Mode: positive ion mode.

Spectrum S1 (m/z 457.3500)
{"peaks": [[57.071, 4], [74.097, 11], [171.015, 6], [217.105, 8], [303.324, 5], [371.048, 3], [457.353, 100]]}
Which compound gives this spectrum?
Ion formula probably C24H50NaO6+. Another ion of the same compound would help confirm this. RT = 10.7 min

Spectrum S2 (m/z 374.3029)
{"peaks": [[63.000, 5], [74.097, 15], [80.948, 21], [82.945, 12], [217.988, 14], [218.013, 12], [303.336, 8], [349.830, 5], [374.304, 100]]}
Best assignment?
The ion is C22H41NNaO2+. Another ion of the same compound would help confirm this. RT = 10.7 min

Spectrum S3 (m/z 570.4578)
{"peaks": [[57.071, 10, "C4H9+"], [71.086, 9, "C5H11+"], [73.065, 5, "C4H9O+"], [74.097, 38], [80.948, 3], [85.102, 6, "C6H13+"], [87.044, 4], [89.060, 100, "C4H9O2+"], [130.086, 4], [132.055, 16], [133.086, 42, "C6H13O3+"], [134.052, 4], [177.112, 9, "C8H17O4+"]]}
Which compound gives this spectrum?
Ion formula probably C29H64NO9+. (p = 0.83). RT = 10.7 min

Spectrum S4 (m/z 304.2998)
{"peaks": [[57.071, 5, "C4H9+"], [58.066, 8, "C3H8N+"], [71.086, 2, "C5H11+"], [80.050, 37, "C5H6N+"], [85.102, 2, "C6H13+"], [91.055, 20, "C7H7+"], [198.139, 1], [212.238, 8, "C14H30N+"], [217.226, 7], [304.300, 100, "C21H38N+ (precursor)"]]}
What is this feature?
[M]+ of C21H38N; a weak lead is Benzododecinium, CCCCCCCCCCCC[N+](C)(C)Cc1ccccc1 or something close to it. (p = 0.70). RT = 10.7 min.
Candidates for C21H38N [M]+, with the chance of each: Benzododecinium, CCCCCCCCCCCC[N+](C)(C)Cc1ccccc1 70%; Cetylpyridinium, CCCCCCCCCCCCCCCC[n+]1ccccc1 6%; other 24%

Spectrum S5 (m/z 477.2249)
{"peaks": [[53.024, 4], [53.026, 2], [55.055, 3, "C4H7+"], [69.071, 32, "C5H9+"], [71.050, 2], [74.097, 6], [91.055, 10, "C7H7+"], [111.117, 35, "C8H15+"], [130.984, 2], [131.047, 2], [136.978, 2], [169.944, 2], [171.005, 5], [279.063, 57, "C15H12NaO4+"], [279.098, 3], [389.173, 18, "C23H26NaO4+"], [438.974, 2], [477.225, 100, "C27H34NaO6+ (precursor)"]]}
What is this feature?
[M+Na]+ of C27H34O6; a weak lead is CC(C)C(=O)OCC(C)(C)C(OC(=O)c1ccccc1C(=O)OCc1ccccc1)C(C)C or something close to it. Class: Benzene and substituted derivatives. (p = 0.52). RT = 10.7 min.
Candidates for C27H34O6 [M+Na]+, with the chance of each: CC(C)C(=O)OCC(C)(C)C(OC(=O)c1ccccc1C(=O)OCc1ccccc1)C(C)C 52%; CCCC(=O)OCC(C)(C)C(OC(=O)c1ccccc1C(=O)OCc1ccccc1)C(C)C 6%; other 42%

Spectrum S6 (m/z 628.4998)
{"peaks": [[74.097, 15], [87.045, 6, "C4H7O2+"], [89.060, 100, "C4H9O2+"], [133.086, 48, "C6H13O3+"], [177.112, 11, "C8H17O4+"]]}
What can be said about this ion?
[M+NH4]+ of C32H66O10; a weak lead is CCCCCCCCCCCCCCOCCOCCOCCOCCOCCOCCOCCOCCOCCO or something close to it. Class: Organooxygen compounds. (p = 0.65). RT = 10.8 min.
Candidates for C32H66O10 [M+NH4]+, with the chance of each: CCCCCCCCCCCCCCOCCOCCOCCOCCOCCOCCOCCOCCOCCO 65%; other 35%

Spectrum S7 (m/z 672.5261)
{"peaks": [[74.097, 24], [87.045, 6, "C4H7O2+"], [89.060, 100, "C4H9O2+"], [133.086, 52, "C6H13O3+"], [177.112, 10, "C8H17O4+"], [183.163, 9]]}
Which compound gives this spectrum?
Ion formula probably C34H74NO11+. Class: Organooxygen compounds. (p = 0.87). RT = 10.8 min

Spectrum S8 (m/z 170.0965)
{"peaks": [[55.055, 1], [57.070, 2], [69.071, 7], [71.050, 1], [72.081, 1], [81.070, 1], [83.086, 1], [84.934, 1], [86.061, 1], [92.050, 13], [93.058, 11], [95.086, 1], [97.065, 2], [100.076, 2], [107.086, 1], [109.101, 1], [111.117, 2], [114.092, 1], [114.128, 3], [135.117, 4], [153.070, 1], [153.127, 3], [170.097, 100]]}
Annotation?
The ion is C12H12N+. RT = 10.8 min

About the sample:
Source given for the study: environmental samples
MS platform: Q Exactive HF
Preparation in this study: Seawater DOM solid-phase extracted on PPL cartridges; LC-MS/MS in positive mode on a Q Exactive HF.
Sample: setting: ocean cast 12; extract: PPL solid-phase extraction; method: LC-MS/MS positive mode, Q Exactive HF; material: seawater dissolved organic matter
Dataset: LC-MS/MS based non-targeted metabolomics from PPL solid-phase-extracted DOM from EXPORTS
Keywords: DOM, LC-MS/MS
